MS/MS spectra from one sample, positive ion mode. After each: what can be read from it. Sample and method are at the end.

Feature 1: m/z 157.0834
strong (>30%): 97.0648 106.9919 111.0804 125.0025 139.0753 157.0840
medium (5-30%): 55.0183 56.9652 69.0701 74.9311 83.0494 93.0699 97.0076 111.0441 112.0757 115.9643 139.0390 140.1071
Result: Tentative composition C6H14NaO3+. This scan alone may not settle the call. Elutes at 45 s.

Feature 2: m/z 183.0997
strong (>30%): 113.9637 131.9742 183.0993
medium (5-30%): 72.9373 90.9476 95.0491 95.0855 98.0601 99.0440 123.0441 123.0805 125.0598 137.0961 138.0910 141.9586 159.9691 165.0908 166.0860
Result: Reads as inorganic or metal-containing ion. This scan alone may not settle the call. Confidence 0.77. Elutes at 45 s.

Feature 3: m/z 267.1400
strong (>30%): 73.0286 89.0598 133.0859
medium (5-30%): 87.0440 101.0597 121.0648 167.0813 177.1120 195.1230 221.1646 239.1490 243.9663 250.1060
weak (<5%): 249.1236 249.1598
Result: Low-mass fragments fit 101.0597 C5H9O2+, 89.0598 C4H9O2+, 73.0286 C3H5O2+. Formula: undetermined. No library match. Elutes at 37 s.

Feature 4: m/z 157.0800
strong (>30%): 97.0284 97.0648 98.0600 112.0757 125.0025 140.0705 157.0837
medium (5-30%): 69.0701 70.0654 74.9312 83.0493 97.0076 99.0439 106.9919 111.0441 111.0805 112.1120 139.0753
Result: Low-mass fragments fit 70.0654 C4H8N+, 69.0701 C5H9+. Formula: undetermined. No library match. Elutes at 34 s.

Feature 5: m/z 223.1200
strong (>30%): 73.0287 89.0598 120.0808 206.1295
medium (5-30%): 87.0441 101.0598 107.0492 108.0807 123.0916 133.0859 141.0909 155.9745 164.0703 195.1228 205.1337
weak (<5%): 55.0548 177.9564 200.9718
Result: Low-mass fragments fit 120.0808 C8H10N+, 89.0598 C4H9O2+, 73.0287 C3H5O2+. Formula: undetermined. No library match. Elutes at 33 s.

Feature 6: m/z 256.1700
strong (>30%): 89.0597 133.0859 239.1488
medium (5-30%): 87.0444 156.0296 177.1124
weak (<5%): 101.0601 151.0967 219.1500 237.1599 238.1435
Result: Formula: undetermined. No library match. Elutes at 47 s.

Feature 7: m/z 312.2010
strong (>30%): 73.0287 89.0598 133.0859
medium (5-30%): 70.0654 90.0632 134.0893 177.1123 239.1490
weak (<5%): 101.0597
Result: Likely formula C13H26O7 ([M+NH4]+, ion C13H30NO7+). This scan alone may not settle the call. Confidence 0.76. Elutes at 45 s.
Chance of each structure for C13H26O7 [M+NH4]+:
O=CCCOCCOCCOCCOCCOCCO (in silico) (0.12)
OCCOCCOCCOCCOCCOCC1CO1 (0.04)
not listed (0.84)

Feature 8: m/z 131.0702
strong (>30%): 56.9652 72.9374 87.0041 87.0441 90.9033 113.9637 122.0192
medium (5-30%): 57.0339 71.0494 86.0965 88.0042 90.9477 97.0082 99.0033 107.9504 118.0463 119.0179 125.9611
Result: Mass differences fit C2H4O2 to 71.0494. Low-mass fragments fit 87.0441 C4H7O2+, 71.0494 C4H7O+, 57.0339 C3H5O+. Formula: undetermined. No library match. Elutes at 48 s.

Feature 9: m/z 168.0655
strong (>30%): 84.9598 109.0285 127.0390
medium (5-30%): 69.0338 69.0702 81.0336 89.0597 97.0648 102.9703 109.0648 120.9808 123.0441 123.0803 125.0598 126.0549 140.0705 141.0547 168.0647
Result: Mass differences fit C2H2O to 126.0549, HNCO to 125.0598. The ion is C8H10NO3+. Confidence 0.96. Elutes at 40 s.

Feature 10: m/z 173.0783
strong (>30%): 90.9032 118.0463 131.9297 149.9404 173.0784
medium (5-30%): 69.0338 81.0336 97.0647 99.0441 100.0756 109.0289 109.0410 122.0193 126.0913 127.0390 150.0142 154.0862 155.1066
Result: Tentative composition C6H14NaO4+. This scan alone may not settle the call. Some main peaks are unassigned, so the spectrum may be mixed. Elutes at 51 s.

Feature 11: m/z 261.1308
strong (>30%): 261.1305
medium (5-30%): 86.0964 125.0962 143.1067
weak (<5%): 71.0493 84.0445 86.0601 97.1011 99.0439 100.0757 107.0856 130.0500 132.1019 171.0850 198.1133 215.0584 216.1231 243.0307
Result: Low-mass fragments fit 132.1019 C6H14NO2+, 125.0962 C8H13O+, 86.0964 C5H12N+. Formula: undetermined. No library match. Elutes at 53 s.

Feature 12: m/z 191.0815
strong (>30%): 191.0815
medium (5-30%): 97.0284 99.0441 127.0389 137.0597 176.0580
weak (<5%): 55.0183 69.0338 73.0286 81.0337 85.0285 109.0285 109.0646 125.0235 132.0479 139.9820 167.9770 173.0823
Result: Likely formula C10H10N2O2 ([M+H]+, ion C10H11N2O2+). Confidence 0.82. Elutes at 40 s.

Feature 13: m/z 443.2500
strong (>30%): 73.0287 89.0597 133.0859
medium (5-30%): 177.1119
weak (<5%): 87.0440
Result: Likely formula C19H38O11 ([M+H]+, ion C19H39O11+). Confidence 0.76. Elutes at 49 s.
Chance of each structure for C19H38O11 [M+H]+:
O=COCCOCCOCCOCCOCCOCCOCCOCCOCCO (in silico) (0.17)
O=C(O)CCOCCOCCOCCOCCOCCOCCOCCOCCO (0.05)
not listed (0.78)

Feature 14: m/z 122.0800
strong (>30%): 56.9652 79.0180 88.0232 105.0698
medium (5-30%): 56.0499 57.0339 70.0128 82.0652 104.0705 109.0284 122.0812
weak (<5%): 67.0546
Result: Mass differences fit H2O to 104.0705. Low-mass fragments fit 104.0705 C4H10NO2+, 56.0499 C3H6N+. Formula: undetermined. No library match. Elutes at 39 s.

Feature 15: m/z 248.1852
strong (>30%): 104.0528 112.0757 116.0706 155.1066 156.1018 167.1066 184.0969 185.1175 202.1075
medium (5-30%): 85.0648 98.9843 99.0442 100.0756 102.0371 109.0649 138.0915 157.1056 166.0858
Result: Tentative composition C12H26NO4+. This scan alone may not settle the call. Elutes at 37 s.

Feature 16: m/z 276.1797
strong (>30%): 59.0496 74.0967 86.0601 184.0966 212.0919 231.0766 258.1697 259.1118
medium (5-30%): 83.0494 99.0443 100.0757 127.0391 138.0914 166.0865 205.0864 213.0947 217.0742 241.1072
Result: Mass differences fit H2O to 258.1697. Tentative composition C13H26NO5+. This scan alone may not settle the call. Some main peaks are unassigned, so the spectrum may be mixed. Elutes at 48 s.

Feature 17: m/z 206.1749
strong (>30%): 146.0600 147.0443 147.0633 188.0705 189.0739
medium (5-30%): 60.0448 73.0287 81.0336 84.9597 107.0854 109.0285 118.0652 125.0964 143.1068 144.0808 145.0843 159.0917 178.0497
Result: Tentative composition C10H24NO3+. This scan alone may not settle the call. Some main peaks are unassigned, so the spectrum may be mixed. Elutes at 52 s.

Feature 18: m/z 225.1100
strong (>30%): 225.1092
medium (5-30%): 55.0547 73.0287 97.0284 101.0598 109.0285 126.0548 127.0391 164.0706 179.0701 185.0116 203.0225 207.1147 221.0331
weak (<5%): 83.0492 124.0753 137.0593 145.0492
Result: Low-mass fragments fit 101.0598 C5H9O2+, 73.0287 C3H5O2+, 55.0547 C4H7+. Formula: undetermined. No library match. Elutes at 47 s.

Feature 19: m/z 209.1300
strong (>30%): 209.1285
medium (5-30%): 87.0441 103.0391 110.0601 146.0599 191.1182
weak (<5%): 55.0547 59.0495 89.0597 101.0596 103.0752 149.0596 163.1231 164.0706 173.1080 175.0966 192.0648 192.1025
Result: Mass differences fit NH3 to 192.1025. Low-mass fragments fit 110.0601 C6H8NO+, 101.0596 C5H9O2+, 87.0441 C4H7O2+. Formula: undetermined. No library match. Elutes at 34 s.

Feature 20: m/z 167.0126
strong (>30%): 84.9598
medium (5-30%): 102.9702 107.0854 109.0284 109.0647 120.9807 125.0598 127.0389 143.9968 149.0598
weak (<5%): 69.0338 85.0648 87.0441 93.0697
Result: Likely calcium adduct ion: CaC5H7N2O2+. Confidence 0.61. Elutes at 51 s.

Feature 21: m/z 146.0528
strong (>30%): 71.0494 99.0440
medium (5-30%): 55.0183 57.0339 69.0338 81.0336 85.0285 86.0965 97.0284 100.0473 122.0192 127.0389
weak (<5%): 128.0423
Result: Low-mass fragments fit 71.0494 C4H7O+, 69.0338 C4H5O+. Formula: undetermined. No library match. Elutes at 50 s.

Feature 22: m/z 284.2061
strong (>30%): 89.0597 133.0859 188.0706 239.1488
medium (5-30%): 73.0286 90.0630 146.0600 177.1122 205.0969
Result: Mass differences fit C2H7N to 239.1488. Likely formula C12H26O6 ([M+NH4]+, ion C12H30NO6+). Class: Organooxygen compounds. Confidence 0.89. Elutes at 46 s.
Chance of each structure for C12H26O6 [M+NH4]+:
3,6,9,12,15-Pentaoxaheptadecan-1-ol, CCOCCOCCOCCOCCOCCO (0.53)
not listed (0.47)

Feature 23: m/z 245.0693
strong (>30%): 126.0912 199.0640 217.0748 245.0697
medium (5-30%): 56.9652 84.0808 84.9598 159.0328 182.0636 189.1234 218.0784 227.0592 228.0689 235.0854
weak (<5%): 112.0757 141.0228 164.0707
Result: Reads as metal adduct ion. Confidence 0.85. Elutes at 50 s.

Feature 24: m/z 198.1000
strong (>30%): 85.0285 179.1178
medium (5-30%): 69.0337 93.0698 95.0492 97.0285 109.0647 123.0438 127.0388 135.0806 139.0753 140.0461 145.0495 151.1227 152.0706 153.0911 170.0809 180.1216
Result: Low-mass fragments fit 135.0806 C9H11O+, 127.0388 C6H7O3+, 93.0698 C7H9+. Formula: undetermined. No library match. Elutes at 53 s.

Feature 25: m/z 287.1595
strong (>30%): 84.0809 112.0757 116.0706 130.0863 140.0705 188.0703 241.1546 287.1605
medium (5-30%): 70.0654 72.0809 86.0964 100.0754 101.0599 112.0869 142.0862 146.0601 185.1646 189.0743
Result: Mass differences fit CH2O2 to 241.1546, C8H13NO5 to 84.0809. Likely formula C13H22N2O5 ([M+H]+, ion C13H23N2O5+). Class: Carboxylic acids and derivatives. Confidence 0.84. Elutes at 34 s.

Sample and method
Source given for the study: environmental samples
Acquired on: Q Exactive
Preparation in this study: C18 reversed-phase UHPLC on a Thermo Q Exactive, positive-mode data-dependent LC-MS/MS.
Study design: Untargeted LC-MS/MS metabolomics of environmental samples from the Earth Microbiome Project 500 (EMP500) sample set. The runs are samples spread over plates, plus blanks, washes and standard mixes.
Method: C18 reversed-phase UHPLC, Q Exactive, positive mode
Study: EMP 500 Metabolomics
